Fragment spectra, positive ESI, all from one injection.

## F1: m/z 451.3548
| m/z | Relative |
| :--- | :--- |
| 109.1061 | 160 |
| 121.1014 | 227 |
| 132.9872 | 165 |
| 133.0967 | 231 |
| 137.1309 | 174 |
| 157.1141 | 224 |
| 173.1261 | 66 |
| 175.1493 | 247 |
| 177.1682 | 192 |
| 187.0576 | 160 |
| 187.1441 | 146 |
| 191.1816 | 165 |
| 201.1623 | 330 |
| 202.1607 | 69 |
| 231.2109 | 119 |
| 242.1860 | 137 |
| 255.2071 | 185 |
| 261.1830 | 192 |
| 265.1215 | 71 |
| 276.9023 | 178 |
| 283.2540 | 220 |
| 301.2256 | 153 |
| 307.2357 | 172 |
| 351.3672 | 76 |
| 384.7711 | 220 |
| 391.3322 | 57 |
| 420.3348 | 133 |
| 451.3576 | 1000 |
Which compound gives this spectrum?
Ion formula C31H47O2+; adduct and structure open. This scan alone may not settle the call. tR 480 s.

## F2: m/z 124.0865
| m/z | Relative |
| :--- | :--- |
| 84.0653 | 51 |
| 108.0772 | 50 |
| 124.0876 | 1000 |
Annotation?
Ion formula C6H10N3+; adduct and structure open. This scan alone may not settle the call. tR 482 s.

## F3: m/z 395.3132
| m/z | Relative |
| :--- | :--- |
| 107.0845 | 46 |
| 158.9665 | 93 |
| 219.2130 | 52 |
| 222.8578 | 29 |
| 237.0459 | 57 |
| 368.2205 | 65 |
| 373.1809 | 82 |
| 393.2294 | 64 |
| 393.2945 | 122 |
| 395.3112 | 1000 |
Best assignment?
Ion formula probably C24H43O4+. This scan alone may not settle the call. tR 487 s.

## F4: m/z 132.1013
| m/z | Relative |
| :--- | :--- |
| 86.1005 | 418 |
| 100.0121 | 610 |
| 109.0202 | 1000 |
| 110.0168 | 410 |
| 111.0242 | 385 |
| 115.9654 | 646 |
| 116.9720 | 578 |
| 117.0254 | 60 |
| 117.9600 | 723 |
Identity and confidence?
Ion formula C6H14NO2+; adduct and structure open. Much of the strong signal is not assigned to this ion. tR 488 s.

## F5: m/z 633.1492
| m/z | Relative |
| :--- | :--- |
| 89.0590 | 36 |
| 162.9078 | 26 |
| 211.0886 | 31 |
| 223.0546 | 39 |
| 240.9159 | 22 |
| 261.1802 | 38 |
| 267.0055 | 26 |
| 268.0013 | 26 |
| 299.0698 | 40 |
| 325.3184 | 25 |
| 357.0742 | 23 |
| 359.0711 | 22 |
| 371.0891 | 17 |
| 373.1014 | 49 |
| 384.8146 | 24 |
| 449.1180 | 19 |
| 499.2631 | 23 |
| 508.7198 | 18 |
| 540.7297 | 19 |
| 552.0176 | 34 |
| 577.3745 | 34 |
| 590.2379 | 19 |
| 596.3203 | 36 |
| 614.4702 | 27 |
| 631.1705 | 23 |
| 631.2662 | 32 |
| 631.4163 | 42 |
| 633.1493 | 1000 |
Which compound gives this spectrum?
Ion formula probably C27H30NaO16+. This scan alone may not settle the call. tR 489 s.

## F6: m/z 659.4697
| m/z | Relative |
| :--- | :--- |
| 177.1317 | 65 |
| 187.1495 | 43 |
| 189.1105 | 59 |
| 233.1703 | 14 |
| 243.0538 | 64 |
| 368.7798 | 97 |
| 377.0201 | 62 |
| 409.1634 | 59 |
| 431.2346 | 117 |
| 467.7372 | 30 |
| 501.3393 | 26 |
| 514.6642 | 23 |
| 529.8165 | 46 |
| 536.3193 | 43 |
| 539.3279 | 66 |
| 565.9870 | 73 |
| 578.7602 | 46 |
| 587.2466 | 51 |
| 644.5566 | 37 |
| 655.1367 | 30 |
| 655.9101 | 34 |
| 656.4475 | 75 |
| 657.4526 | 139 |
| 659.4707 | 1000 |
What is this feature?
Ion formula C34H68NaO10+; adduct and structure open. This ion alone may not settle the call. tR 489 s.

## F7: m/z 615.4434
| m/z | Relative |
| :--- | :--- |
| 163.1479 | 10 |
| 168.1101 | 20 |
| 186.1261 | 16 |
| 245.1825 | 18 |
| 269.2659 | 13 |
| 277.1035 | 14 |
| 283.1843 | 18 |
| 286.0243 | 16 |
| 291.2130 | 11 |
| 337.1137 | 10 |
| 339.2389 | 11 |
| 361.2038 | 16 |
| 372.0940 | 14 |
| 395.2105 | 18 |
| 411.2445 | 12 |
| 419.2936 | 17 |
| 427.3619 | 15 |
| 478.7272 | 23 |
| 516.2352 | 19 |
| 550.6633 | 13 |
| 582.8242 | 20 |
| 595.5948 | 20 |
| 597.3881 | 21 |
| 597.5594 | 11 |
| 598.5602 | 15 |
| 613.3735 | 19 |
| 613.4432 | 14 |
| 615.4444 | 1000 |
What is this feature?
Ion formula C32H64NaO9+; adduct and structure open. This ion alone may not settle the call. tR 490 s.

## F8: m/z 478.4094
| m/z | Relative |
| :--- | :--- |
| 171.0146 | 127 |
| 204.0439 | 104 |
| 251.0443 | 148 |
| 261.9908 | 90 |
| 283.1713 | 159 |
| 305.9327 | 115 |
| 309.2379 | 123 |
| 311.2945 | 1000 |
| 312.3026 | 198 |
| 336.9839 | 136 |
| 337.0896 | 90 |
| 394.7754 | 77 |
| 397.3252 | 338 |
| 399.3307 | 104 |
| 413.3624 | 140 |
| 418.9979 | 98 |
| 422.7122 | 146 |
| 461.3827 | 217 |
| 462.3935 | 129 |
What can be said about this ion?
Ion formula probably C26H56NO6+. Much of the strong signal is not assigned to this ion. tR 494 s.

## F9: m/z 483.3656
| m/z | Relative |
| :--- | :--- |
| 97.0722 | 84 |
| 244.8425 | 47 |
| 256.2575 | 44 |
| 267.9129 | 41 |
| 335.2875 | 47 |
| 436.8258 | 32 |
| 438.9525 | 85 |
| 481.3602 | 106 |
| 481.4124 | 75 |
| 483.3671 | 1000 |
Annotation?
Ion formula probably C26H52NaO6+. This ion alone may not settle the call. tR 494 s.

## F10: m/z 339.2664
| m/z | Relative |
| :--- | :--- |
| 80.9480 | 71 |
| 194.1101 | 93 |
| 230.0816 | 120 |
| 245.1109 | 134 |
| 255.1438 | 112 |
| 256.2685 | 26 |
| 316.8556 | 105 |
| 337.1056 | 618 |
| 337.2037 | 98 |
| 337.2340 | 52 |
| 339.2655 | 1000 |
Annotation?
Ion formula probably C22H36NaO+. This ion alone may not settle the call. tR 496 s.

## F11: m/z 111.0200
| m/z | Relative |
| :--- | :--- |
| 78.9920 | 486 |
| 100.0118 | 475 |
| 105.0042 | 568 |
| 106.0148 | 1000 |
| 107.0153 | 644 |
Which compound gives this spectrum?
Ion formula probably C2H8O3P+. This scan alone may not settle the call. tR 497 s.

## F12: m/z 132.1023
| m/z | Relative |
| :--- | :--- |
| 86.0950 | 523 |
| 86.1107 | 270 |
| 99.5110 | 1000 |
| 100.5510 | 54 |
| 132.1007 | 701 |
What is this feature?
Ion formula C6H14NO2+; adduct and structure open. This scan alone may not settle the call. Much of the strong signal is not assigned to this ion. tR 497 s.

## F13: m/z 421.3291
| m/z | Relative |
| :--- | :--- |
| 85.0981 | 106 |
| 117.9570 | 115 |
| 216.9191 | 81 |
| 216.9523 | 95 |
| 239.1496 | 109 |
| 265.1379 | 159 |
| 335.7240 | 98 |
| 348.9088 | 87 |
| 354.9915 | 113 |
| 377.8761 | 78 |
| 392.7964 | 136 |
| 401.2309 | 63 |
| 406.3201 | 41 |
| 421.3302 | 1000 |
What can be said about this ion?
Ion formula probably C24H46NaO4+. This ion alone may not settle the call. tR 498 s.

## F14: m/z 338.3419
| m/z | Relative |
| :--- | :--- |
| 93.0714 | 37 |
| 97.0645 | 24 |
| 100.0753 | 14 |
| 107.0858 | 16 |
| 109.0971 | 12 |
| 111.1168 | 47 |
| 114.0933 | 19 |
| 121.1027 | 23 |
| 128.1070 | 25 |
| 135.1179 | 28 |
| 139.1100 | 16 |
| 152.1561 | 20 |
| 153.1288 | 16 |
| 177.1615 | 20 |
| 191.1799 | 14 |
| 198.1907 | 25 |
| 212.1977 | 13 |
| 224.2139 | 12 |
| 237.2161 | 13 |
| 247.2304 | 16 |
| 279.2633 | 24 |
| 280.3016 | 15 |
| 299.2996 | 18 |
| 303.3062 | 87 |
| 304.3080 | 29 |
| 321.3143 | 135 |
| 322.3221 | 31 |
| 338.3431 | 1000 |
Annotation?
Likely the lipid FA 22:1 amide (C22H43NO, [M+H]+). tR 504 s.
Fragment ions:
- 338.3431 C22H44NO+ precursor
- 321.3143 C22H41O+ (NH3 lost)
- 303.3062 C22H39+ (H2O + NH3 lost)
- 280.3016 C19H38N+ (C3H6O lost)
- 153.1288 C10H17O+
- 135.1179 C10H15+
- 128.1070 C7H14NO+
- 121.1027 C9H13+
- 114.0933 C6H12NO+
- 111.1168 C8H15+
- 107.0858 C8H11+
- 100.0753 C5H10NO+
- 97.0645 C6H9O+
- 93.0714 C7H9+

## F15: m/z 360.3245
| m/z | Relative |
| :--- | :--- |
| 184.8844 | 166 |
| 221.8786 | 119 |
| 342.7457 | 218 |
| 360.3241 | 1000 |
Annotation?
Ion formula C22H43NNaO+; adduct and structure open. This ion alone may not settle the call. tR 505 s.

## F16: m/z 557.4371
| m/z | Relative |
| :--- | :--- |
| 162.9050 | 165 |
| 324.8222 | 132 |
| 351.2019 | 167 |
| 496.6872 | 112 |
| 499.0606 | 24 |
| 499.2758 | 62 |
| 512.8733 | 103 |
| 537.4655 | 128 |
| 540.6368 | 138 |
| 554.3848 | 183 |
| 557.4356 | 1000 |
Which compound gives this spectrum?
Ion formula probably C30H62NaO7+. This ion alone may not settle the call. Much of the strong signal is not assigned to this ion. tR 513 s.

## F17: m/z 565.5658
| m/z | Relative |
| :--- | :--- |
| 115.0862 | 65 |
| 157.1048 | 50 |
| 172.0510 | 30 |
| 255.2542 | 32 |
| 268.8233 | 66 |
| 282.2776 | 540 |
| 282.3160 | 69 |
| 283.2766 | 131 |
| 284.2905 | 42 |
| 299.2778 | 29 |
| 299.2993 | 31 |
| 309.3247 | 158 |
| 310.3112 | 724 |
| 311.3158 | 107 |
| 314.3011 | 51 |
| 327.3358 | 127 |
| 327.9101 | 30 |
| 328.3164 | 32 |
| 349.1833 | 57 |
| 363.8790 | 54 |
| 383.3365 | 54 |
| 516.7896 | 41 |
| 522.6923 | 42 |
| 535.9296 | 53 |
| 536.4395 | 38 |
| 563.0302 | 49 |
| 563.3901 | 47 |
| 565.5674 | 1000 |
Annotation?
[M+H]+ of C36H72N2O2; a weak lead is N-[2-(hexadecanoylamino)ethyl]octadecanamide, CCCCCCCCCCCCCCCCCC(=O)NCCNC(=O)CCCCCCCCCCCCCCC or something close to it. This scan alone may not settle the call. tR 514 s.
Fragment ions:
- 565.5674 C36H73N2O2+ precursor
- 327.3358 C20H43N2O+
- 310.3112 C20H40NO+
- 309.3247 C20H41N2+
- 283.2766 C17H35N2O+
- 282.3160 C19H40N+
- 282.2776 C18H36NO+
- 115.0862 C5H11N2O+
Chance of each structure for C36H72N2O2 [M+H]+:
- N-[2-(hexadecanoylamino)ethyl]octadecanamide, CCCCCCCCCCCCCCCCCC(=O)NCCNC(=O)CCCCCCCCCCCCCCC (0.69)
- not listed (0.31)

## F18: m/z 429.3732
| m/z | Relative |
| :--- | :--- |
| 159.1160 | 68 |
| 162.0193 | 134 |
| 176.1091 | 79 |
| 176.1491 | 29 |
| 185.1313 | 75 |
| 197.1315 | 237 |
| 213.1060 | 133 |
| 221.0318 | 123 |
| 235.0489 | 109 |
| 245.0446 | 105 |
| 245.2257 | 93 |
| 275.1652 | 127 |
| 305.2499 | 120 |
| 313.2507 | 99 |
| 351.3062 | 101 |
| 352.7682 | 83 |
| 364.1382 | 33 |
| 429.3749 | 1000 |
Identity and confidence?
Ion formula probably C29H49O2+. This scan alone may not settle the call. tR 514 s.

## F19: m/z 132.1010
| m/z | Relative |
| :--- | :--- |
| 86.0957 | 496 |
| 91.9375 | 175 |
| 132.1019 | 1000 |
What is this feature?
Ion C6H14NO2+, likely [M+H]+ of C6H13NO2; structure open. This scan alone may not settle the call. tR 520 s.
Fragment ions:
- 132.1019 C6H14NO2+ precursor
- 86.0957 C5H12N+ (CH2O2 lost)
Chance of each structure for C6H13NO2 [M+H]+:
- Isoleucine, CCC(C)C(N)C(=O)O (0.28)
- Leucine, CC(C)CC(N)C(=O)O (0.03)
- not listed (0.69)

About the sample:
Organism: Homo sapiens
MS platform: maXis
Preparation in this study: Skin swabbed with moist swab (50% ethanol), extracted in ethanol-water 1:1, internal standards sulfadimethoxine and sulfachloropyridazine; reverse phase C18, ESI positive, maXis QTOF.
Method: C18 reverse phase, ESI positive, maXis
Material: facial skin swab
Clinical group: healthy
Extract: ethanol-water 1:1
Project: Shiseido skin samples
